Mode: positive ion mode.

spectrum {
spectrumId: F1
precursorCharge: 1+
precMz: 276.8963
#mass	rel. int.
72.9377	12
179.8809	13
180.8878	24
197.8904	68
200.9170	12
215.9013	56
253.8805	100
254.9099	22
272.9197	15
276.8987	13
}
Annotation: Reads as inorganic or metal-containing ion. tR 14.1 min.

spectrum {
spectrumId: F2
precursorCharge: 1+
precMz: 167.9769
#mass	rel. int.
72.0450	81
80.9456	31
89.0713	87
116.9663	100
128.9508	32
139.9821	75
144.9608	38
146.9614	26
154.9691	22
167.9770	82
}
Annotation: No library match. No formula scored well. Neutral losses: CO to 139.9821. tR 14.1 min.

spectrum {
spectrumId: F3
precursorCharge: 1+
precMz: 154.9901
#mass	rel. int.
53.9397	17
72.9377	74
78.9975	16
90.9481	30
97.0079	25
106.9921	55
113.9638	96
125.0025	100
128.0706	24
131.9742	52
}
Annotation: Reads as iron adduct ion (FeC4H7N2O+). tR 14.1 min.

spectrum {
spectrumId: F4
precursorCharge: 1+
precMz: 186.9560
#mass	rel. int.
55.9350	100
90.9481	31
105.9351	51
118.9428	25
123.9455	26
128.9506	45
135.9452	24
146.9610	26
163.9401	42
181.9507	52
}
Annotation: Reads as inorganic or metal-containing ion. tR 14.1 min.

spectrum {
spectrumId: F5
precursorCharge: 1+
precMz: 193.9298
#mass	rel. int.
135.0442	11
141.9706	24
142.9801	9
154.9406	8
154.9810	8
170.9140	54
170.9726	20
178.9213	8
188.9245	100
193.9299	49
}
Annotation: Reads as inorganic or metal-containing ion. tR 14.1 min.

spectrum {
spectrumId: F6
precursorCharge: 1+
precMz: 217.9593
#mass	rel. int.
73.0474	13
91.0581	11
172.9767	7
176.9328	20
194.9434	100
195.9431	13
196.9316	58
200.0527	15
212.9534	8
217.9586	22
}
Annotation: Reads as inorganic or metal-containing ion. tR 14.1 min.

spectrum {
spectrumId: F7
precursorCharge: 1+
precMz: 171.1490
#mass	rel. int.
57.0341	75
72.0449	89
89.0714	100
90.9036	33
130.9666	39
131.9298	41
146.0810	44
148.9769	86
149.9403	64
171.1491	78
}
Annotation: Ion C9H19N2O+, likely [M+H]+ of C9H18N2O; structure open. Some main peaks are unassigned, so the spectrum may be mixed. tR 14.1 min.

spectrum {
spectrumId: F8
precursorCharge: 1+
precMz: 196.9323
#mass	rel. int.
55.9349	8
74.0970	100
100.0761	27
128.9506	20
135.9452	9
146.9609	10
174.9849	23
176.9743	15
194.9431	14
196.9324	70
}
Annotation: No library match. No formula scored well. tR 14.1 min.

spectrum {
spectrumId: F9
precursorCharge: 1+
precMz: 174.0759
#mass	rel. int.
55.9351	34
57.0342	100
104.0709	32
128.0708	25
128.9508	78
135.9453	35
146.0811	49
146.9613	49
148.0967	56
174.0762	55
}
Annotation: Tentative composition C7H12NO4+. tR 14.1 min.

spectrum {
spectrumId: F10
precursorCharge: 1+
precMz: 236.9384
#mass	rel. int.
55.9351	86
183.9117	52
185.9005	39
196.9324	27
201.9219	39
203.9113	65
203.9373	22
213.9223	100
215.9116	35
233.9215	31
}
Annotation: Reads as inorganic or metal-containing ion. tR 14.1 min.

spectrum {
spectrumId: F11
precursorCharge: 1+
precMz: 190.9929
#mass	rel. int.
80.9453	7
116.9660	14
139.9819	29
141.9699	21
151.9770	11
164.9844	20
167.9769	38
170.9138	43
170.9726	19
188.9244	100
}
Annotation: Reads as inorganic or metal-containing ion. tR 14.1 min.

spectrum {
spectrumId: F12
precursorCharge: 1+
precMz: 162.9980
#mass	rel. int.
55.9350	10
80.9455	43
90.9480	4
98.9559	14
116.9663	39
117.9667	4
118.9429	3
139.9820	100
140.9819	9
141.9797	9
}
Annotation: Reads as inorganic or metal-containing ion. tR 14.1 min.

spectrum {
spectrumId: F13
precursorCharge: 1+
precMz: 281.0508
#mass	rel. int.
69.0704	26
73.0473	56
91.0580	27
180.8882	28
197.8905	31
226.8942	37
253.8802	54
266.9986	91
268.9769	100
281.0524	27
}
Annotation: Reads as magnesium adduct ion (MgC8H16NO6Cl+). tR 14.2 min.

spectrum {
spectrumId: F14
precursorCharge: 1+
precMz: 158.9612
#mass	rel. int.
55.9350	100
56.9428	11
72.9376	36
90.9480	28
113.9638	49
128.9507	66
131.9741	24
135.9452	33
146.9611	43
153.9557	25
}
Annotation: Reads as inorganic or metal-containing ion. tR 14.2 min.

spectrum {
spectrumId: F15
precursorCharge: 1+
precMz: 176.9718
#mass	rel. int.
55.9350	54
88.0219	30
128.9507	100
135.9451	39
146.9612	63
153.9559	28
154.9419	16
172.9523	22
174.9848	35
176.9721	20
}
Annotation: Reads as inorganic or metal-containing ion. tR 14.2 min.

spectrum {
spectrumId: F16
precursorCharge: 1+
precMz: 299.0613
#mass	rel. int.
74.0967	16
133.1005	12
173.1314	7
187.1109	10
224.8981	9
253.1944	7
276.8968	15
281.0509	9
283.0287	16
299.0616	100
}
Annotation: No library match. No formula scored well. Neutral losses: H2O to 281.0509. Small ions: 74.0967 C4H12N+. tR 14.2 min.

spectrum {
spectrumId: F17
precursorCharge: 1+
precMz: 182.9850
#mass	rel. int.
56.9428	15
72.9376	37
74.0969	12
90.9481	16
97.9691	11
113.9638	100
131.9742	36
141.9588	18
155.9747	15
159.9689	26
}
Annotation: Reads as inorganic or metal-containing ion. tR 14.2 min.

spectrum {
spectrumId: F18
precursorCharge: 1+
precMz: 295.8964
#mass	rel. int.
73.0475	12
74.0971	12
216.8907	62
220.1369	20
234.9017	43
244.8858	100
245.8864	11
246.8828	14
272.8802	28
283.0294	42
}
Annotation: Reads as inorganic or metal-containing ion. tR 14.2 min.

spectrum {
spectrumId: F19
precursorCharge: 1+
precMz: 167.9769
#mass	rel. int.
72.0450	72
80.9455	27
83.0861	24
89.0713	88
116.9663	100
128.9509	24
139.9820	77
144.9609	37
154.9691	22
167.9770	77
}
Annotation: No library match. No formula scored well. Neutral losses: CO to 139.9820. tR 14.2 min.

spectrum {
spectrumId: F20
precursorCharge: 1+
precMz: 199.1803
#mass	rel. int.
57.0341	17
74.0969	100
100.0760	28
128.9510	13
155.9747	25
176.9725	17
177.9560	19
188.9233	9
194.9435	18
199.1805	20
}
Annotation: Tentative composition C11H23N2O+. Likely class: Organic carbonic acids and derivatives. tR 14.2 min.
Peak formulas, by exact mass: 57.0341 C3H5O+ | 74.0969 C4H12N+ | 100.0760 C5H10NO+ (C6H13N lost) | 199.1805 C11H23N2O+ (precursor)

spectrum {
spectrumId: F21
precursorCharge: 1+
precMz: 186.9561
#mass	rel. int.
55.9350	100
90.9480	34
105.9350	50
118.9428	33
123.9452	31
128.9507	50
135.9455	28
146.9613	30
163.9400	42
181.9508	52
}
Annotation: Reads as inorganic or metal-containing ion. tR 14.2 min.

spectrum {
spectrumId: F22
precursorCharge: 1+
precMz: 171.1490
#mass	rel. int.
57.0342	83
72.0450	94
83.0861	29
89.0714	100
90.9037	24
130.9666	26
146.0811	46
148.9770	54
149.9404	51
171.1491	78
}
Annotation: Ion C9H19N2O+, likely [M+H]+ of C9H18N2O; structure open. tR 14.2 min.
Peak formulas, by exact mass: 57.0342 C3H5O+ | 72.0450 C3H6NO+ (C6H13N lost) | 83.0861 C6H11+ (C3H8N2O lost) | 89.0714 C3H9N2O+ (C6H10 lost) | 171.1491 C9H19N2O+ (precursor)

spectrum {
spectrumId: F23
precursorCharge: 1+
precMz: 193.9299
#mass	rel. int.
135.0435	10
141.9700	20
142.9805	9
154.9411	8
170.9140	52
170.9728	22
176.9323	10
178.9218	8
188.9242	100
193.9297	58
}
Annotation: Reads as inorganic or metal-containing ion. tR 14.2 min.

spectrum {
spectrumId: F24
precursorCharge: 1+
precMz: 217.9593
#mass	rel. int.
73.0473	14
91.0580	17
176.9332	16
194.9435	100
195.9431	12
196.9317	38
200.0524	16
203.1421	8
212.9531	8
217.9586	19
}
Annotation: Reads as inorganic or metal-containing ion. tR 14.2 min.

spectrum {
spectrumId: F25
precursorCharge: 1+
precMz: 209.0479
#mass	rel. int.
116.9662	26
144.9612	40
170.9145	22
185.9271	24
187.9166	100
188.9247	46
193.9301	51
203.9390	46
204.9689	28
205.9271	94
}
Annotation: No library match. No formula scored well. tR 14.2 min.

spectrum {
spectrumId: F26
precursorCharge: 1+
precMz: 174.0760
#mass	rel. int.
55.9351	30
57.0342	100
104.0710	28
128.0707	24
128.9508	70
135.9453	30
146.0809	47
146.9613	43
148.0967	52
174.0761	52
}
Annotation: Tentative composition C7H12NO4+. tR 14.2 min.

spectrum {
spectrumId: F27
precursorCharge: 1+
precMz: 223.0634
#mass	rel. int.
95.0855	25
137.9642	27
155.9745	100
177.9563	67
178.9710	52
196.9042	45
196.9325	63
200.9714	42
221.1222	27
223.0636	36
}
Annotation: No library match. No formula scored well. Small ions: 95.0855 C7H11+. tR 14.2 min.

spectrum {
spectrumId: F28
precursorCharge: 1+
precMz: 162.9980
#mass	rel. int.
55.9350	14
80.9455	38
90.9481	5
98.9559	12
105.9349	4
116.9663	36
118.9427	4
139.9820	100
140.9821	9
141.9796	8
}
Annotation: Reads as inorganic or metal-containing ion. tR 14.2 min.

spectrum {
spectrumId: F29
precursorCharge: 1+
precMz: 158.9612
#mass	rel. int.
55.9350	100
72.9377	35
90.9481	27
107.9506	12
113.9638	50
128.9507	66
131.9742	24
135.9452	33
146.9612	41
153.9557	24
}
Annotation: Reads as inorganic or metal-containing ion. tR 14.2 min.

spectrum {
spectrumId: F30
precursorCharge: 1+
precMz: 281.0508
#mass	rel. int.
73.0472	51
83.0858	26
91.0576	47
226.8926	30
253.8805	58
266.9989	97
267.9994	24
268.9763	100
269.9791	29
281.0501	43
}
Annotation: Reads as magnesium adduct ion (MgC8H16NO6Cl+). tR 14.2 min.

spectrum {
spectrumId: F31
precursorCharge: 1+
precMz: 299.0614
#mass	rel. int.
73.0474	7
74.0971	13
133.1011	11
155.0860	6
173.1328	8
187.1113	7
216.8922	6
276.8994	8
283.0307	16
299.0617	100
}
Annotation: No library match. No formula scored well. Small ions: 74.0971 C4H12N+. tR 14.2 min.

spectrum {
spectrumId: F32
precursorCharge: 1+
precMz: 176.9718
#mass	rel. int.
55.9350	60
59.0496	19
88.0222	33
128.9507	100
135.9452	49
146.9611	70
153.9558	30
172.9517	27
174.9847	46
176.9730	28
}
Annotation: Reads as inorganic or metal-containing ion. tR 14.3 min.

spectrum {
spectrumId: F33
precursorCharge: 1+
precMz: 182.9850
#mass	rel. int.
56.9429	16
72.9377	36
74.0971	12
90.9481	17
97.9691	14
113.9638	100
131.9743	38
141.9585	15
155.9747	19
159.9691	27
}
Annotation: Reads as inorganic or metal-containing ion. tR 14.3 min.

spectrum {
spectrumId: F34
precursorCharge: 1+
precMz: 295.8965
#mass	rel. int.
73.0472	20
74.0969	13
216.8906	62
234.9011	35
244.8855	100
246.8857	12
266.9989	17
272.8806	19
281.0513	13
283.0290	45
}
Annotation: Reads as inorganic or metal-containing ion. tR 14.3 min.

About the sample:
Source given for the study: environmental samples
MS platform: Q Exactive HF
Preparation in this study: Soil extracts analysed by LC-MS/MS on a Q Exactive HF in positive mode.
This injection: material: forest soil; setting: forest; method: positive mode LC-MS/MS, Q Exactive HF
Project: Tuebingen Forest Soil Meta-Metabolome
Tags: Soil, Meta-Metabolome
